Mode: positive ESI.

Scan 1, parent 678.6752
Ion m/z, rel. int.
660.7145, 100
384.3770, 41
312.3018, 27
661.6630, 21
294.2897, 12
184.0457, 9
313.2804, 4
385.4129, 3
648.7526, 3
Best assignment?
Best ion formula, uncertain: C44H88NO3+. Observed at 63.1 min.

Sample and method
Organism: Homo sapiens
Acquired on: LTQ Orbitrap Velos
Preparation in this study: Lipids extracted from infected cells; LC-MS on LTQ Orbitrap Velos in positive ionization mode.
Strain: 2B4
Treatment: icSARS-CoV delta ORF6 mutant infection
Dose: MOI 5
Time: 24 h post-infection
Method: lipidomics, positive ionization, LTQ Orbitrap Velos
Material: cells
Project: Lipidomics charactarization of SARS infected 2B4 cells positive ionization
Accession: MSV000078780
